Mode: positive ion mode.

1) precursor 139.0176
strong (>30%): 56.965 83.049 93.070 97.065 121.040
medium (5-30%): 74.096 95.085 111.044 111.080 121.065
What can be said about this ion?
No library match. No confident formula. Retention time: 363 s.

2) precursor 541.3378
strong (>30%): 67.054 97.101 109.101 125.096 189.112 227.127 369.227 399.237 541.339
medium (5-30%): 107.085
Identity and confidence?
Best ion formula, uncertain: C29H49O9+. This scan alone may not settle the call. Retention time: 363 s.
Peak assignments: 541.339 C29H49O9+ (precursor); 399.237 C21H35O7+; 369.227 C20H33O6+; 227.127 C12H19O4+; 189.112 C9H17O4+; 125.096 C8H13O+; 109.101 C8H13+; 107.085 C8H11+; 97.101 C7H13+; 67.054 C5H7+

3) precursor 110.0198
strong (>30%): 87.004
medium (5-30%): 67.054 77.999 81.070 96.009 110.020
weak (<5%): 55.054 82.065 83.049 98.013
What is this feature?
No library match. No confident formula. Retention time: 363 s.

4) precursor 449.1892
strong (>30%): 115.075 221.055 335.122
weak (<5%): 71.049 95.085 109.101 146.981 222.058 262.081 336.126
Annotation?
Best ion formula, uncertain: C18H35NaO9P+. Retention time: 363 s.
Possible structures for C18H35O9P [M+Na]+ (probability): CCCCOCCOP(=O)(OCCOC(=O)CCC)OCCOC(=O)CCC (in silico) (13%); CCCCOCCOP(=O)(OCCOC(=O)C(C)C)OCCOC(=O)C(C)C (in silico) (6%); other (81%)
Peak assignments: 335.122 C12H25NaO7P+; 221.055 C6H15NaO5P+; 115.075 C6H11O2+

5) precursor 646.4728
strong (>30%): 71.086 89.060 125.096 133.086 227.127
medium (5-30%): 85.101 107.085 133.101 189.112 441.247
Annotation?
Tentatively CCCCCCCCCOCCOCCOCCOCCOCCOCCOCCOCCOCCOCCOCCO or a related isomer (C31H64O12, [M+NH4]+). This scan alone may not settle the call. Retention time: 364 s.
Possible structures for C31H64O12 [M+NH4]+ (probability): CCCCCCCCCOCCOCCOCCOCCOCCOCCOCCOCCOCCOCCOCCO (36%); other (64%)
Peak assignments: 227.127 C12H19O4+; 189.112 C9H17O4+; 133.101 C10H13+; 133.086 C6H13O3+; 125.096 C8H13O+; 107.085 C8H11+; 89.060 C4H9O2+; 85.101 C6H13+; 71.086 C5H11+

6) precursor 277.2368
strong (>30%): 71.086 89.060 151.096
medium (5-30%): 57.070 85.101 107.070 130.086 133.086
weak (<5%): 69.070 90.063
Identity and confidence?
[M+H]+ of C15H32O4; best candidate, uncertain: 2-[2-(2-nonoxyethoxy)ethoxy]ethanol, CCCCCCCCCOCCOCCOCCO. Class: Organooxygen compounds. Retention time: 364 s.
Possible structures for C15H32O4 [M+H]+ (probability): 2-[2-(2-nonoxyethoxy)ethoxy]ethanol, CCCCCCCCCOCCOCCOCCO (64%); other (36%)
Peak assignments: 151.096 C6H15O4+; 107.070 C4H11O3+; 85.101 C6H13+; 71.086 C5H11+; 57.070 C4H9+

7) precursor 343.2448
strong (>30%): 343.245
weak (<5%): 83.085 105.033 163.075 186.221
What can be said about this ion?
The ion is C17H36NaO5+. This ion alone may not settle the call. Retention time: 365 s.

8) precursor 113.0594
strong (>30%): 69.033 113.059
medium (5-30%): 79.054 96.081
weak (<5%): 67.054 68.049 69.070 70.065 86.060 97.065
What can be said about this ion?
[M+H-H2O]+ of C6H10O3; best candidate, uncertain: (Hydroxyethyl)methacrylate, C=C(C)C(=O)OCCO. Retention time: 366 s.
Possible structures for C6H10O3 [M+H-H2O]+ (probability): (Hydroxyethyl)methacrylate, C=C(C)C(=O)OCCO (67%); other (33%)
Peak assignments: 113.059 C6H9O2+ (precursor); 69.070 C5H9+ (loss of CO2); 69.033 C4H5O+ (loss of C2H4O); 67.054 C5H7+ (loss of CH2O2)

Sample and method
Source given for the study: built environment
MS platform: Q Exactive
Sample metadata: extract: 50% ethanol; material: cloth surface swab; surface location: elevatorFloor; setting: teaching building; method: C18 positive ESI Q Exactive Plus
Dataset: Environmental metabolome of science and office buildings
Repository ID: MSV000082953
